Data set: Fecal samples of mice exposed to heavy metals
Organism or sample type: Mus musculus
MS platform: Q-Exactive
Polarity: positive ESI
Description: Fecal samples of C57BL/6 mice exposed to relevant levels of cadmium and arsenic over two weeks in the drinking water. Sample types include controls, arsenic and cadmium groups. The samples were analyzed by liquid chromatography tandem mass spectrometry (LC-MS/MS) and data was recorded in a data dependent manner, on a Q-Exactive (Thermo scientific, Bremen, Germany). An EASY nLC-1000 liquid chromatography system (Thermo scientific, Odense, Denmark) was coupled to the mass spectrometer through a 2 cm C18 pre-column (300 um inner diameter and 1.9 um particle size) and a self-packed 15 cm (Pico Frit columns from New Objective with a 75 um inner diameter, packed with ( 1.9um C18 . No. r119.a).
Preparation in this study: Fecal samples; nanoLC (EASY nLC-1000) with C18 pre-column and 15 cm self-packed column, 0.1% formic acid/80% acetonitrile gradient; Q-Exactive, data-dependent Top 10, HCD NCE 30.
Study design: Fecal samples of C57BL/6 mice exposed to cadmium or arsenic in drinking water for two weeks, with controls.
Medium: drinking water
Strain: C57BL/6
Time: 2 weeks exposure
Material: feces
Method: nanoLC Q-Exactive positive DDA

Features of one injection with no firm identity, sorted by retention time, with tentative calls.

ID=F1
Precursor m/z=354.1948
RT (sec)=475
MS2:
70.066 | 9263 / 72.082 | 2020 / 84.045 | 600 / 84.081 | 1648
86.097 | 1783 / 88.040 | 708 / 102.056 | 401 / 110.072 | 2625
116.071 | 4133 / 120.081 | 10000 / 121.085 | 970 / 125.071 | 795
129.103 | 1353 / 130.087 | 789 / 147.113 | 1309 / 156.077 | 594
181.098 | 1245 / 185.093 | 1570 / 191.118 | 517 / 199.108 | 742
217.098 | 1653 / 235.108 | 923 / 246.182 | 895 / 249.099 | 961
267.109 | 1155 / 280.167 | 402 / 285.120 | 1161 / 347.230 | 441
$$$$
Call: Small ions: 120.081 C8H10N+, 116.071 C5H10NO2+, 110.072 C5H8N3+, 72.082 C4H10N+, 70.066 C4H8N+.

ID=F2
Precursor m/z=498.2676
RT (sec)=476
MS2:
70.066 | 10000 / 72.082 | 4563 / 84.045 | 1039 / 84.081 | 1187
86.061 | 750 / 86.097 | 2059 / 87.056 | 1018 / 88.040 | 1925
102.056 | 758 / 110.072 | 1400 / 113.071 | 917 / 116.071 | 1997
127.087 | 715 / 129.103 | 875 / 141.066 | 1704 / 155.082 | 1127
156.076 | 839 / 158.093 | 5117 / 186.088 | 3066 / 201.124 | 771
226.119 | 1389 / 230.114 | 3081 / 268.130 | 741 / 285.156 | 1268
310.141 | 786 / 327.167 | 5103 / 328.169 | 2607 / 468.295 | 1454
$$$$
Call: Small ions: 158.093 C6H12N3O2+, 116.071 C5H10NO2+, 86.097 C5H12N+, 72.082 C4H10N+, 70.066 C4H8N+.

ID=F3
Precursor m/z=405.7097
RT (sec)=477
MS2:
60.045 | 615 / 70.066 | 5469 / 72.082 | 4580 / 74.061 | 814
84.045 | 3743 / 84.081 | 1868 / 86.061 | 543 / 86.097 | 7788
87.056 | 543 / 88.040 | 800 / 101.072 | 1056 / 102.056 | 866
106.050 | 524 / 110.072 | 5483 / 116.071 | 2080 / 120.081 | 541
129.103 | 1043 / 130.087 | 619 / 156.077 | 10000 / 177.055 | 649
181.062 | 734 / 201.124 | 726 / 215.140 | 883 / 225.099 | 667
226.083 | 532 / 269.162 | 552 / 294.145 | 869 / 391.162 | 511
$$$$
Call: Small ions: 156.077 C6H10N3O2+, 110.072 C5H8N3+, 86.097 C5H12N+, 72.082 C4H10N+, 70.066 C4H8N+.

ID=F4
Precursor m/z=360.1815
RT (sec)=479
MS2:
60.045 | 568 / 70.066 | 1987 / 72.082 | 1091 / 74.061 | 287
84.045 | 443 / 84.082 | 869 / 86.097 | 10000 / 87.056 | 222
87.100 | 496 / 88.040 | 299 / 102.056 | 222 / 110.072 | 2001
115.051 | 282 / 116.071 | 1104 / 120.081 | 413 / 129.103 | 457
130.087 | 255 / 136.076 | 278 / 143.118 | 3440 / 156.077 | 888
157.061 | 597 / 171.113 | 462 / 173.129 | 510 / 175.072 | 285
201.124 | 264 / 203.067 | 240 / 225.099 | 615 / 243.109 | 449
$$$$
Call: Small ions: 116.071 C5H10NO2+, 110.072 C5H8N3+, 86.097 C5H12N+, 72.082 C4H10N+, 70.066 C4H8N+.

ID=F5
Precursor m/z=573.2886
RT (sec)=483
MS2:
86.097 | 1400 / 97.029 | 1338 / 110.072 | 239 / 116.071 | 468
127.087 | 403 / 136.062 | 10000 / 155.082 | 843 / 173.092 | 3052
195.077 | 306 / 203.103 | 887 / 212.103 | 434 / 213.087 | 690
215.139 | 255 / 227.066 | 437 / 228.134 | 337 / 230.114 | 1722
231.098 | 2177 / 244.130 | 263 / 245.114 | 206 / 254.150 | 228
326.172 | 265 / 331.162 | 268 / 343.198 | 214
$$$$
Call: Small ions: 173.092 C7H13N2O3+, 97.029 C5H5O2+, 86.097 C5H12N+. Ranked ion formulas (unconfirmed): C24H41N6O10+ (100% of fragment height).

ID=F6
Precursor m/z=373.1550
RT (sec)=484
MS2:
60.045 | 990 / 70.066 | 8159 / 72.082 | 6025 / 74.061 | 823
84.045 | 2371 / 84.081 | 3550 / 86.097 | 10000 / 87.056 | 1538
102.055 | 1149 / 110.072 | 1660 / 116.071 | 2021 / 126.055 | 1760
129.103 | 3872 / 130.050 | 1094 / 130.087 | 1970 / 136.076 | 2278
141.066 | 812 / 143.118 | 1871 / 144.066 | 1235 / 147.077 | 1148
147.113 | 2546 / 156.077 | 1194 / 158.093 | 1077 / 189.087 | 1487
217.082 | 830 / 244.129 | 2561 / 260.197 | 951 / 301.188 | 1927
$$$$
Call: Small ions: 147.113 C6H15N2O2+, 86.097 C5H12N+, 84.081 C5H10N+, 72.082 C4H10N+, 70.066 C4H8N+. Ranked ion formulas (unconfirmed): C15H25N4O5S+ (100% of fragment height).

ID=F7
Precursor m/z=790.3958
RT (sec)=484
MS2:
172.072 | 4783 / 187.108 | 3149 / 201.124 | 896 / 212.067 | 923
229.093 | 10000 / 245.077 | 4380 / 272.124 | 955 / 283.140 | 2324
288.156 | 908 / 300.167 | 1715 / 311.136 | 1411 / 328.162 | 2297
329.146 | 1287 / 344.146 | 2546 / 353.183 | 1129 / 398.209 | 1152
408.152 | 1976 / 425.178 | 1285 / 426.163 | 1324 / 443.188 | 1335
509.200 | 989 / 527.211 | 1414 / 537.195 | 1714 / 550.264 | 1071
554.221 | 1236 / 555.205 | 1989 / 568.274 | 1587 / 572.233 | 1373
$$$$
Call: Small ions: 172.072 C6H10N3O3+.

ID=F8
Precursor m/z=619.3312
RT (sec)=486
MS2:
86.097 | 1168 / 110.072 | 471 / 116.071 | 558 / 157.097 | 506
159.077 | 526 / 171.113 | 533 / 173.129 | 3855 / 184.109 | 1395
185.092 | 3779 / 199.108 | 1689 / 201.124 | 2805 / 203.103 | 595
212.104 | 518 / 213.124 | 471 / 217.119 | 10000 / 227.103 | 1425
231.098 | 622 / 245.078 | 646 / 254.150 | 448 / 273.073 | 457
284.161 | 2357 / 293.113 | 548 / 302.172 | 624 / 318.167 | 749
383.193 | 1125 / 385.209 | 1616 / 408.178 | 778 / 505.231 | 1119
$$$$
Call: Tentative composition C26H47N6O11+. A better scan would help confirm this.
